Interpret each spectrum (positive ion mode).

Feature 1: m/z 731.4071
mass:120.0776; i:51
mass:215.1363; i:65
mass:242.1479; i:51; ann:C11H20N3O3+
mass:259.1739; i:32; ann:C11H23N4O3+
mass:362.2070; i:77
mass:370.2048; i:65
mass:387.1636; i:31
mass:415.2531; i:94
mass:472.2533; i:46
mass:489.2833; i:46
mass:517.2747; i:100
mass:518.2770; i:37
mass:562.3199; i:29
mass:731.4057; i:60; ann:C35H55N8O9+ precursor
Call: Ion C35H55N8O9+, likely [M+H]+ of C35H54N8O9; structure open. This scan alone may not settle the call. Eluted at 244 s.

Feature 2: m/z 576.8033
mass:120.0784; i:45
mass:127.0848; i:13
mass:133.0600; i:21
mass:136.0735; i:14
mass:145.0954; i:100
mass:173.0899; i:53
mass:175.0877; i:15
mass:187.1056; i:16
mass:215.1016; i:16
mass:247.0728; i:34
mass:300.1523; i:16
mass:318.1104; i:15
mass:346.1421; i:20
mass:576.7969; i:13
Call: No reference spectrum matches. Formula: undetermined. By mass alone: 145.0954 C6H13N2O2+. Eluted at 246 s.

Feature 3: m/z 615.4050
mass:86.0947; i:25
mass:120.0786; i:38
mass:129.1004; i:56; ann:C6H13N2O+
mass:187.1418; i:18; ann:C9H19N2O2+
mass:201.1207; i:17
mass:225.1209; i:75; ann:C11H17N2O3+
mass:229.1539; i:27; ann:C11H21N2O3+
mass:242.1852; i:45; ann:C12H24N3O2+
mass:243.1309; i:100
mass:260.1966; i:50
mass:261.2003; i:22
mass:296.1936; i:20; ann:C15H26N3O3+
mass:356.2135; i:18
mass:615.4099; i:46; ann:C29H55N6O8+ precursor
Call: Tentative composition C29H55N6O8+. Eluted at 247 s.
Structure candidates for C29H54N6O8 [M+H]+, most likely first: CCC(C)C(N)C(=O)NC(CCC(=O)O)C(=O)NC(C(=O)NC(CCCCN)C(=O)NC(C(=O)O)C(C)CC)C(C)CC (in silico), p=11%; CC(C)CC(N)C(=O)NC(CCC(=O)O)C(=O)NC(CC(C)C)C(=O)NC(CC(C)C)C(=O)NC(CCCCN)C(=O)O, p=4%; not listed, p=85%

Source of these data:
Source: Homo sapiens
Instrument: maXis
Preparation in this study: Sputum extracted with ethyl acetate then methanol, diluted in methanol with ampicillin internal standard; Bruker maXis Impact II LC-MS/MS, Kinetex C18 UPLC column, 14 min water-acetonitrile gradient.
Extract: ethyl acetate and methanol
Material: sputum
Method: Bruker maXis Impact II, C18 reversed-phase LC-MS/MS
Clinical group: cystic fibrosis
Project: Longitudinal CF Sputum Samples
